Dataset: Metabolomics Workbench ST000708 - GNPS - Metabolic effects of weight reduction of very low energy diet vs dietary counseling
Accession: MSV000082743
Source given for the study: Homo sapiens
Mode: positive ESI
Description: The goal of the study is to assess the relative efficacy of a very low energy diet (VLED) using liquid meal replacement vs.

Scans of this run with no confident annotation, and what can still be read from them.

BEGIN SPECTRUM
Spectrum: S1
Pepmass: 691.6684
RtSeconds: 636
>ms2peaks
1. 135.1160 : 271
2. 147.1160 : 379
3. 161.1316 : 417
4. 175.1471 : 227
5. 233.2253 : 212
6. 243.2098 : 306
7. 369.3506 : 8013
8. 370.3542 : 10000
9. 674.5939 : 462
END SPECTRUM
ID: Candidate ion formulas, none certain: C44H87N2O3+ (90% of fragment height).

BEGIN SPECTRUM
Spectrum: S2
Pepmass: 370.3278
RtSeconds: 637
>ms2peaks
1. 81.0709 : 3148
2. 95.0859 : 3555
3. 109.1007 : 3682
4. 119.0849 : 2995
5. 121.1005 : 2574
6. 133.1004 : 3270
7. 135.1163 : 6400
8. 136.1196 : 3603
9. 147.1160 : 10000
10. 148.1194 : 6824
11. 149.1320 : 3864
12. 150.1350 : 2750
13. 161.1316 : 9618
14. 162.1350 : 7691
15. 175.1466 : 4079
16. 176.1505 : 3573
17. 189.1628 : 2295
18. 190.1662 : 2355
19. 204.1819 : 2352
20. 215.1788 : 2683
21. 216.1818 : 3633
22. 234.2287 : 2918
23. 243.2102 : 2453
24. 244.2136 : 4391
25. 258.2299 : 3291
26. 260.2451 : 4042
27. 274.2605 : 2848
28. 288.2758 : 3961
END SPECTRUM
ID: Small ions: 161.1316 C12H17+, 149.1320 C11H17+, 147.1160 C11H15+, 135.1163 C10H15+, 133.1004 C10H13+, 121.1005 C9H13+, 119.0849 C9H11+, 109.1007 C8H13+, 95.0859 C7H11+, 81.0709 C6H9+.

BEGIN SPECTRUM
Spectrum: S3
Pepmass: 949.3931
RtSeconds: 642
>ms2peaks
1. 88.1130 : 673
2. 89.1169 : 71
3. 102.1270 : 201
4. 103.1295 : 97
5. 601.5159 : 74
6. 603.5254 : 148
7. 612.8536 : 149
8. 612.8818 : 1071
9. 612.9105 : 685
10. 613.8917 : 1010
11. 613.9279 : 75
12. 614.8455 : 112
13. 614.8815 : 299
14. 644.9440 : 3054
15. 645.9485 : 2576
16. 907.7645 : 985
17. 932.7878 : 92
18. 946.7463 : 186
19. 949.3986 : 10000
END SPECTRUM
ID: Small ions: 102.1270 C6H16N+, 88.1130 C5H14N+.

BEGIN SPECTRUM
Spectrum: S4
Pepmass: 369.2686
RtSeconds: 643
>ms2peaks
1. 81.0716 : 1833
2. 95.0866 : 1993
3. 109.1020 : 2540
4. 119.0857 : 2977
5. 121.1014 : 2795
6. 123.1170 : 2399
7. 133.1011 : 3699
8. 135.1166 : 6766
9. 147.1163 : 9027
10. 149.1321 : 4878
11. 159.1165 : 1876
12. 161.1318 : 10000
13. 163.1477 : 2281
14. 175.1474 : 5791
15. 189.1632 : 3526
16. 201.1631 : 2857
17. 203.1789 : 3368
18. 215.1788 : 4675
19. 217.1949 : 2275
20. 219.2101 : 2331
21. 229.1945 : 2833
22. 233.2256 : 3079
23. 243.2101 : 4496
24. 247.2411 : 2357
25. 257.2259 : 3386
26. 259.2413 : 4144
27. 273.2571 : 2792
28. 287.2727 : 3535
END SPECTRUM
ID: Small ions: 163.1477 C12H19+, 161.1318 C12H17+, 159.1165 C12H15+, 149.1321 C11H17+, 147.1163 C11H15+, 135.1166 C10H15+, 133.1011 C10H13+, 123.1170 C9H15+, 121.1014 C9H13+, 119.0857 C9H11+, 109.1020 C8H13+.

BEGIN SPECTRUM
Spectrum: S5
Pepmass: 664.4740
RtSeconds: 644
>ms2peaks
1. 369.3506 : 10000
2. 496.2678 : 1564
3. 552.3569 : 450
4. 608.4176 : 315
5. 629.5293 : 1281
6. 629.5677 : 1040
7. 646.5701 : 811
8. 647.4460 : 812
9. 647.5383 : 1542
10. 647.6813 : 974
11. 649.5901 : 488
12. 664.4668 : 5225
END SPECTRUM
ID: Candidate ion formulas, none certain: C38H66NO8+ (36% of fragment height); C45H62NO3+ (44% of fragment height).

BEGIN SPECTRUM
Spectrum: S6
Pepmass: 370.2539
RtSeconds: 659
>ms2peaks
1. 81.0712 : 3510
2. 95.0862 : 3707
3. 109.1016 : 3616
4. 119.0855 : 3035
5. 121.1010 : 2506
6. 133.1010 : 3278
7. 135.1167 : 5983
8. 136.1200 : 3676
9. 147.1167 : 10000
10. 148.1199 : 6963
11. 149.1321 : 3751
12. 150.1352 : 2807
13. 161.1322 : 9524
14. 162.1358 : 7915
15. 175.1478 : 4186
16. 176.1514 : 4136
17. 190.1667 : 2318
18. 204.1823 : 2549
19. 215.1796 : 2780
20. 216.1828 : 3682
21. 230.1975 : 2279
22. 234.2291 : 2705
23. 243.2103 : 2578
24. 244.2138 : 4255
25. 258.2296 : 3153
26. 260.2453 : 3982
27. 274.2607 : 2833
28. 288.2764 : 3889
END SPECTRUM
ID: Small ions: 161.1322 C12H17+, 149.1321 C11H17+, 147.1167 C11H15+, 135.1167 C10H15+, 133.1010 C10H13+, 121.1010 C9H13+, 119.0855 C9H11+, 109.1016 C8H13+, 95.0862 C7H11+.

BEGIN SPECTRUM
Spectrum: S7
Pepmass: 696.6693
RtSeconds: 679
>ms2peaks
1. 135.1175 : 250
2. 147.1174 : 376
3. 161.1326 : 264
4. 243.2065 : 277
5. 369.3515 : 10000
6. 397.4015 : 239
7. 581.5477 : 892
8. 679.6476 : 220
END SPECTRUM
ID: Tentatively the lipid CE 20:1 (C47H82O2, [M+NH4]+).
Peak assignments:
  369.3515 C27H45+

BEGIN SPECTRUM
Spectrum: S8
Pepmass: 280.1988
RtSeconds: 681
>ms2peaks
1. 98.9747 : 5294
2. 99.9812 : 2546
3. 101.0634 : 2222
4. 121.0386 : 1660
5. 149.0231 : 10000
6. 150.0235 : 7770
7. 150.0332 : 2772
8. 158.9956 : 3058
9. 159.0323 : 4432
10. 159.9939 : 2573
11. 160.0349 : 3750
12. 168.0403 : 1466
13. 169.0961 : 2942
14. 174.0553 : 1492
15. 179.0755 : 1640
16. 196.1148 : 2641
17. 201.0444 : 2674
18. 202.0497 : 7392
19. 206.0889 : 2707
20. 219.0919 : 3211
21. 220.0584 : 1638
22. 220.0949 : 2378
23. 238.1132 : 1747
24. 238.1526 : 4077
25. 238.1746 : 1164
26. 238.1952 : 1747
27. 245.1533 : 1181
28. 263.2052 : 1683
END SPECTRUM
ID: Mass differences fit C3H6 to 238.1526.

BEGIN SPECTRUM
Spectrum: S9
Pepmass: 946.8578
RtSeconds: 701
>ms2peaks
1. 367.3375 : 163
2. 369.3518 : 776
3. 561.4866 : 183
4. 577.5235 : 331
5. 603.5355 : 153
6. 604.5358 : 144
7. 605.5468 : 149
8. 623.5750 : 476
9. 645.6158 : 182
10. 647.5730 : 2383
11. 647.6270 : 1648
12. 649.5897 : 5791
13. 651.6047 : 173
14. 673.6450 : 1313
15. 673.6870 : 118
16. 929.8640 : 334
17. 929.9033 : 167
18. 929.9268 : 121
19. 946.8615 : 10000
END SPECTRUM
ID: Tentative composition C63H112NO4+.
Candidates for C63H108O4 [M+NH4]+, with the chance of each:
  CCCCCC=CCC=CCCCCCCCC(=O)OC(CC=CCCCCCCCC(=O)OC1CCC2(C)C(=CCC3C2CCC2(C)C(C(C)CCCC(C)C)CCC32)C1)CCCCCC (in silico) 20%
  none of these 80%
Peak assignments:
  369.3518 C27H45+
  623.5750 C43H75O2+
  647.5730 C45H75O2+
  649.5897 C45H77O2+
  673.6450 C45H85O3+
  946.8615 precursor

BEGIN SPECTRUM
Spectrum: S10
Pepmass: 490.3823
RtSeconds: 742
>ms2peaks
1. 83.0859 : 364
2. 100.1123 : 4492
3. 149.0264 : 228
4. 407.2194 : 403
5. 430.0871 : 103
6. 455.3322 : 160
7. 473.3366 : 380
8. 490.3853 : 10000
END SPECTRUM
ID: Small ions: 100.1123 C6H14N+, 83.0859 C6H11+. Candidate ion formulas, none certain: C29H52N3OS+ (68% of fragment height).

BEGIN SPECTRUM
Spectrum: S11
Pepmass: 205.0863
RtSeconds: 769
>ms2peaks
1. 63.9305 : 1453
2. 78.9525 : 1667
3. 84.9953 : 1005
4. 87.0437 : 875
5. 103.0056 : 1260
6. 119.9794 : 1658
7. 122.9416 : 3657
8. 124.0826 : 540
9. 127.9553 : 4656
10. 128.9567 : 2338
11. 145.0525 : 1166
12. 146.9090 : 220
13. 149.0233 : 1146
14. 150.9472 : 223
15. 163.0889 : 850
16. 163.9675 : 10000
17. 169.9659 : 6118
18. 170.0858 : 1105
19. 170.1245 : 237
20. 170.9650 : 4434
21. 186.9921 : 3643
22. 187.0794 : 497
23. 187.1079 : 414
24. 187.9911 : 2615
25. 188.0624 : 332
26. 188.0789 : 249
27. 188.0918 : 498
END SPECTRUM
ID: Mass differences fit C4H8 to 149.0233. Small ions: 87.0437 C4H7O2+.

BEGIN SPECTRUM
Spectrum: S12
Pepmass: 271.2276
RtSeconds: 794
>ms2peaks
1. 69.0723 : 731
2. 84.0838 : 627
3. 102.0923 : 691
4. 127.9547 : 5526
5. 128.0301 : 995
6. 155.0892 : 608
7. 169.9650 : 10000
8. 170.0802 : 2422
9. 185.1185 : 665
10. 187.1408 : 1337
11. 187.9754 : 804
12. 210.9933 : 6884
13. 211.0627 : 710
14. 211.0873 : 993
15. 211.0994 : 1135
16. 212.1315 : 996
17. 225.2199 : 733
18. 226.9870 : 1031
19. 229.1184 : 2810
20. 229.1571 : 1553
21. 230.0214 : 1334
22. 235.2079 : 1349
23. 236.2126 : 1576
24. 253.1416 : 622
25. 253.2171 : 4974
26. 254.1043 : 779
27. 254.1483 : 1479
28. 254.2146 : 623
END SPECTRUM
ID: Mass differences fit H2O to 253.2171.

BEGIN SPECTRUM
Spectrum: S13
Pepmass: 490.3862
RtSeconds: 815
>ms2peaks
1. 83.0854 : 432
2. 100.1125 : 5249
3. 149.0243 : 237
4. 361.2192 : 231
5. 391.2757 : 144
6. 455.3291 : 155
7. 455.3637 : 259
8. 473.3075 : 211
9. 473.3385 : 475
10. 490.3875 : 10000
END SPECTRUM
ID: Small ions: 100.1125 C6H14N+, 83.0854 C6H11+.

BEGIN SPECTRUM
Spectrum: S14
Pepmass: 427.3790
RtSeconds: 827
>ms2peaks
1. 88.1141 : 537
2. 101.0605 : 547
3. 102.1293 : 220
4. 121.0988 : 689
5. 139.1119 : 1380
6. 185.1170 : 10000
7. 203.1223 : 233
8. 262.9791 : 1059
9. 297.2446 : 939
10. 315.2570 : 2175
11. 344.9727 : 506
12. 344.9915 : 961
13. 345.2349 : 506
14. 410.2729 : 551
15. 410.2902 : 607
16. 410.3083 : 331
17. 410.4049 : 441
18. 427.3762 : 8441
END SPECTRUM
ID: Ion C26H51O4+, likely [M+H]+ of C26H50O4; structure open. Likely class: Fatty Acyls. This scan alone may not settle the call.
Candidates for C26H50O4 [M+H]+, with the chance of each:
  Dioctyl sebacate, CCCCCCCCOC(=O)CCCCCCCCC(=O)OCCCCCCCC 30%
  bis (2ethylhexyl) sebacate, CCCCC(CC)COC(=O)CCCCCCCCC(=O)OCC(CC)CCCC 13%
  bis(6-methylheptyl) decanedioate, CC(C)CCCCCOC(=O)CCCCCCCCC(=O)OCCCCCC(C)C 4%
  none of these 53%
Peak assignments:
  101.0605 C5H9O2+
  139.1119 C9H15O+
  185.1170 C10H17O3+
  427.3762 precursor

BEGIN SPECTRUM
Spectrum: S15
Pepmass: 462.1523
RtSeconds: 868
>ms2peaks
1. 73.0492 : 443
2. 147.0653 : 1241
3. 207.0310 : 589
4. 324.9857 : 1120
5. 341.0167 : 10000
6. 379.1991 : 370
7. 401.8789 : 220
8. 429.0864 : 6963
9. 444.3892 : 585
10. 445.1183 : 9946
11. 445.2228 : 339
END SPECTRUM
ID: Likely siloxane background ion.

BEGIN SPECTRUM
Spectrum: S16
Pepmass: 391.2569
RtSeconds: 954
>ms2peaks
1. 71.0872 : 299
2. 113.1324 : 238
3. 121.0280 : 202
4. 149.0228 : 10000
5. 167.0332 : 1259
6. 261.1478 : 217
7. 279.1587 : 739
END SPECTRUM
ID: Candidate ion formulas, none certain: C22H35N2O4+ (87% of fragment height).

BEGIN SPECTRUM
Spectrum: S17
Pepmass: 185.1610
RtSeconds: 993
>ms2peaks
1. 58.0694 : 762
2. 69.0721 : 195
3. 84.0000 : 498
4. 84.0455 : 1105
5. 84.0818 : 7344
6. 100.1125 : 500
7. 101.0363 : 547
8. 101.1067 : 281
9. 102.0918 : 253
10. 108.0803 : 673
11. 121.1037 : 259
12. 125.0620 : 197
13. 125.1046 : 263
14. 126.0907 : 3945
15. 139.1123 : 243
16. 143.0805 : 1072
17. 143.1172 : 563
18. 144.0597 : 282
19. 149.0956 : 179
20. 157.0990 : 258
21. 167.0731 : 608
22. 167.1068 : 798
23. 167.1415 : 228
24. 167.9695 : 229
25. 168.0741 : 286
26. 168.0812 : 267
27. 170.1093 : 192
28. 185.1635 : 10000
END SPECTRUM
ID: Unknown.

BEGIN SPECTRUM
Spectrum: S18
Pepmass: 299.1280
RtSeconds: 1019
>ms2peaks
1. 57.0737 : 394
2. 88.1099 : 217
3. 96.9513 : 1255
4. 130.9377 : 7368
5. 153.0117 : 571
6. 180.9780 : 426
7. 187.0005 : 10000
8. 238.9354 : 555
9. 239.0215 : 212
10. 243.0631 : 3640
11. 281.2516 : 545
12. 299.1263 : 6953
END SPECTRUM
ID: Ion C12H28O2PS2+, likely [M+H]+ of C12H27O2PS2; structure open.
Peak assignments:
  96.9513 H2O2PS+
  130.9377 H4O2PS2+ (C12H24 lost)
  187.0005 C4H12O2PS2+ (C8H16 lost)
  243.0631 C8H20O2PS2+ (C4H8 lost)
  299.1263 precursor

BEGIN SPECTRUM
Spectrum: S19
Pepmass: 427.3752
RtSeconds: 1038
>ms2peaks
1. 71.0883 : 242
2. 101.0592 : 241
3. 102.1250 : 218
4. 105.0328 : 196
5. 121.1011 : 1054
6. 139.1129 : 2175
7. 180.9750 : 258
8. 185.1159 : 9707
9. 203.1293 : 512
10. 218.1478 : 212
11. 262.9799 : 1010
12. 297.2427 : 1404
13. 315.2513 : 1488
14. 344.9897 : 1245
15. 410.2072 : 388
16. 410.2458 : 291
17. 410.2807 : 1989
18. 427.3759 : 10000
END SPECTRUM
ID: Ion C26H51O4+, likely [M+H]+ of C26H50O4; structure open. Likely class: Fatty Acyls.
Candidates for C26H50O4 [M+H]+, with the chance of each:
  Dioctyl sebacate, CCCCCCCCOC(=O)CCCCCCCCC(=O)OCCCCCCCC 30%
  bis (2ethylhexyl) sebacate, CCCCC(CC)COC(=O)CCCCCCCCC(=O)OCC(CC)CCCC 13%
  bis(6-methylheptyl) decanedioate, CC(C)CCCCCOC(=O)CCCCCCCCC(=O)OCCCCCC(C)C 3%
  none of these 54%
Peak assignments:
  121.1011 C9H13+
  185.1159 C10H17O3+
  297.2427 C18H33O3+ (C8H18O lost)
  315.2513 C18H35O4+ (C8H16 lost)
  427.3759 precursor
